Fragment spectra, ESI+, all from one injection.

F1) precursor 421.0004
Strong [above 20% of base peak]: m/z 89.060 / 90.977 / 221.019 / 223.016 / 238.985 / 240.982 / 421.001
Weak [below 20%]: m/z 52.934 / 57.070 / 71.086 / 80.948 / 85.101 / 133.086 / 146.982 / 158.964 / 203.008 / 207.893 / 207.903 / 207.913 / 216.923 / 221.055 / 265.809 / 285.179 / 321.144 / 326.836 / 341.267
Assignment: Low-mass fragments fit 133.086 C6H13O3+, 89.060 C4H9O2+, 85.101 C6H13+, 71.086 C5H11+, 57.070 C4H9+. Often a marker: 89.060 (polyethylene glycol unit); isomers are possible. Observed at 1280 s.

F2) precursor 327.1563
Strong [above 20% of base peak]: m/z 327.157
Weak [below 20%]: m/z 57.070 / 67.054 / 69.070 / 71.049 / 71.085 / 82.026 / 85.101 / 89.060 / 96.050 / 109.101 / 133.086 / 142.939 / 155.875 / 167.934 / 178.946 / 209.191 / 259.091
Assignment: Tentative composition C18H24NaO4+. This scan alone may not settle the call. Estimated probability 0.80. Observed at 1281 s.
Peak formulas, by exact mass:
- 57.070: C4H9+
- 67.054: C5H7+
- 69.070: C5H9+
- 71.049: C4H7O+
- 71.085: C5H11+
- 85.101: C6H13+
- 109.101: C8H13+
- 327.157: precursor
Possible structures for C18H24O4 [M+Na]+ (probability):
- Estetrol, CC12CCC3c4ccc(O)cc4CCC3C1C(O)C(O)C2O (18%)
- something else (82%)

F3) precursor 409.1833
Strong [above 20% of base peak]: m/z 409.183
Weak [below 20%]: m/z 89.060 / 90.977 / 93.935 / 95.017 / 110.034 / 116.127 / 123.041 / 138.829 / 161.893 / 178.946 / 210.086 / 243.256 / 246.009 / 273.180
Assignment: Tentative composition C19H30NaO8+. This scan alone may not settle the call. Observed at 1285 s.

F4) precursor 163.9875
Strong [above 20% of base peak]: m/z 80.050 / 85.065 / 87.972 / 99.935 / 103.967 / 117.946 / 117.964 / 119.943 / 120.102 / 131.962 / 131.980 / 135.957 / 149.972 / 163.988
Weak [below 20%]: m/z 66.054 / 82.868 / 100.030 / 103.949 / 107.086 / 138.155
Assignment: Likely inorganic or metal-containing ion. Estimated probability 0.80. Observed at 1291 s.

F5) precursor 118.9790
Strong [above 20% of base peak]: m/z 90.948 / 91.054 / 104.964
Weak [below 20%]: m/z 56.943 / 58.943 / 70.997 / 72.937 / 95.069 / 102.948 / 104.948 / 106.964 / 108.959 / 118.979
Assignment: Losses from the precursor: C2H4 to 90.948, C2H6O to 72.937. Observed at 1291 s.

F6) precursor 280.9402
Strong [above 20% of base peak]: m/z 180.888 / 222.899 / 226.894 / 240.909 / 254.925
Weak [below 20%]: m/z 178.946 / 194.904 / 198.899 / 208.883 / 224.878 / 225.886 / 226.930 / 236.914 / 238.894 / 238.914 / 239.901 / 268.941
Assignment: Likely inorganic or metal-containing ion. Estimated probability 0.80. Observed at 1299 s.

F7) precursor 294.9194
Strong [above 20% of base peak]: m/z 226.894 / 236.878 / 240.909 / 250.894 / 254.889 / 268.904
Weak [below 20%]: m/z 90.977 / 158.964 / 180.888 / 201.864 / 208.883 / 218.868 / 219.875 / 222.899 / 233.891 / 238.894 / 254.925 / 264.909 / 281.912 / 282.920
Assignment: Likely inorganic or metal-containing ion. Estimated probability 0.80. Observed at 1301 s.

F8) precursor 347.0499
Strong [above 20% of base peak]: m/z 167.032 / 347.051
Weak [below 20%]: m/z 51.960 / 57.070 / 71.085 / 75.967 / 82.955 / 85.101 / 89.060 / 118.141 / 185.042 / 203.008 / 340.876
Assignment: Low-mass fragments fit 89.060 C4H9O2+, 85.101 C6H13+, 71.085 C5H11+, 57.070 C4H9+. Often a marker: 89.060 (polyethylene glycol unit); isomers are possible. Ranked ion formulas (unconfirmed): C11H17NaO9P+, score 0.45. Observed at 1309 s.

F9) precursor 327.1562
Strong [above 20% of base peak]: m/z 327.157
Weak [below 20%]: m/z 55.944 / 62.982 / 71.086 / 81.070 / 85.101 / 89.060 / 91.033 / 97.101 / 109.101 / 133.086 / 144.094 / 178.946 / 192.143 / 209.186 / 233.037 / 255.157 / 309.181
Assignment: Tentative composition C18H24NaO4+. This scan alone may not settle the call. Observed at 1313 s.

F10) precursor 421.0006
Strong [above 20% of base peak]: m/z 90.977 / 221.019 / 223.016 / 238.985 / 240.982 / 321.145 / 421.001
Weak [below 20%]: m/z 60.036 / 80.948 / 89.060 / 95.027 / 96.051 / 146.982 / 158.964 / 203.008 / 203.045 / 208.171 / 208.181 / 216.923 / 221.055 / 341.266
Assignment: Tentatively Sucralose, OCC1OC(OC2(CCl)OC(CCl)C(O)C2O)C(O)C(O)C1Cl or a related isomer (C12H19Cl3O8, [M+Na]+). What was isolated is the M+2 isotope of that ion. Estimated probability 0.55. Observed at 1315 s.

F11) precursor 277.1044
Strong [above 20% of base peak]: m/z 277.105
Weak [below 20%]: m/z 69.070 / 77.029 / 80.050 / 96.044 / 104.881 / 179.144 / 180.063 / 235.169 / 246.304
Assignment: Tentative composition C13H18NaO5+. This scan alone may not settle the call. Observed at 1316 s.

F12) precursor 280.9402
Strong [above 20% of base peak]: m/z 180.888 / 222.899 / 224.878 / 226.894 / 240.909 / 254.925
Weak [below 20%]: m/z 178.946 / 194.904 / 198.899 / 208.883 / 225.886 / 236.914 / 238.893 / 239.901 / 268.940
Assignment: Likely inorganic or metal-containing ion. Estimated probability 0.80. Observed at 1319 s.

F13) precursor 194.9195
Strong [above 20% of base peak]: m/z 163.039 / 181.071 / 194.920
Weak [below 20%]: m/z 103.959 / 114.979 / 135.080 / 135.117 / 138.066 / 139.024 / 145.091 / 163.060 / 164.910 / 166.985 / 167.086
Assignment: Losses from the precursor: CH2O to 164.910. Observed at 1319 s.

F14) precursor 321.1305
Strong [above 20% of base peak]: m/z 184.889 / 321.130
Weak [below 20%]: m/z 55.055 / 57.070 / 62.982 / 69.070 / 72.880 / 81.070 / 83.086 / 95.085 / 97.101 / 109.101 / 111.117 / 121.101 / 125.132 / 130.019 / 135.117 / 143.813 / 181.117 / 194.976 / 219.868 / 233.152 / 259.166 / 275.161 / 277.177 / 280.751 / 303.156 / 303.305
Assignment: Low-mass fragments fit 135.117 C10H15+, 125.132 C9H17+, 121.101 C9H13+, 111.117 C8H15+, 109.101 C8H13+, 97.101 C7H13+, 95.085 C7H11+, 83.086 C6H11+, 81.070 C6H9+, 69.070 C5H9+, 57.070 C4H9+, 55.055 C4H7+. Observed at 1320 s.

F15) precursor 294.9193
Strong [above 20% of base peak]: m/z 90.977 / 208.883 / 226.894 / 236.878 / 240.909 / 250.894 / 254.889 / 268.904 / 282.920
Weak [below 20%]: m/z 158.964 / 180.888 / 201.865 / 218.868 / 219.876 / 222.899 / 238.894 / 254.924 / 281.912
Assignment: Likely inorganic or metal-containing ion. Estimated probability 0.80. Observed at 1323 s.

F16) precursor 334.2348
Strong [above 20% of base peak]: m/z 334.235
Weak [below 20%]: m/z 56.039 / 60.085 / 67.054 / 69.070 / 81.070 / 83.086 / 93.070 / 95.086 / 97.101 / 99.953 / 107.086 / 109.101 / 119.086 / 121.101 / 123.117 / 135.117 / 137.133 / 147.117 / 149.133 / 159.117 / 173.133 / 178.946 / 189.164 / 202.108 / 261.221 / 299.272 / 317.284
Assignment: Low-mass fragments fit 149.133 C11H17+, 137.133 C10H17+, 135.117 C10H15+, 123.117 C9H15+, 121.101 C9H13+, 119.086 C9H11+, 109.101 C8H13+, 107.086 C8H11+, 97.101 C7H13+, 95.086 C7H11+, 93.070 C7H9+, 83.086 C6H11+, 81.070 C6H9+, 69.070 C5H9+, 67.054 C5H7+. Observed at 1324 s.

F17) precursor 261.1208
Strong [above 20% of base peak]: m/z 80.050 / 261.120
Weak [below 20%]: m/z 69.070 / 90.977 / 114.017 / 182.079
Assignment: C12H16F3N2O+; most likely C12H16F3N2O as [M]+. No structure assigned. Estimated probability 0.81. Observed at 1325 s.
Peak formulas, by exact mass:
- 69.070: C5H9+
- 80.050: C5H6N+
- 114.017: C2H3F3NO+
- 182.079: C7H11F3NO+ (loss of C5H5N)
- 261.120: precursor
Possible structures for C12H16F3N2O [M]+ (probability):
- O=C(NCCCCC[n+]1ccccc1)C(F)(F)F (in silico) (21%)
- something else (79%)

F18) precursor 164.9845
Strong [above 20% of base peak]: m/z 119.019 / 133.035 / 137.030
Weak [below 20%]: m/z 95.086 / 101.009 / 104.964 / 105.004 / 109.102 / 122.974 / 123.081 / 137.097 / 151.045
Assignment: Losses from the precursor: C2H4O2 to 104.964. Observed at 1326 s.

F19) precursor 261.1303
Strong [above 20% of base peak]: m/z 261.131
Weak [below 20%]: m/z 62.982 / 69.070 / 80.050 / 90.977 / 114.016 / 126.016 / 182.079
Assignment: Low-mass fragments fit 80.050 C5H6N+, 69.070 C5H9+. Observed at 1330 s.

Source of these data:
Mass spectrometer: Q Exactive HF
Preparation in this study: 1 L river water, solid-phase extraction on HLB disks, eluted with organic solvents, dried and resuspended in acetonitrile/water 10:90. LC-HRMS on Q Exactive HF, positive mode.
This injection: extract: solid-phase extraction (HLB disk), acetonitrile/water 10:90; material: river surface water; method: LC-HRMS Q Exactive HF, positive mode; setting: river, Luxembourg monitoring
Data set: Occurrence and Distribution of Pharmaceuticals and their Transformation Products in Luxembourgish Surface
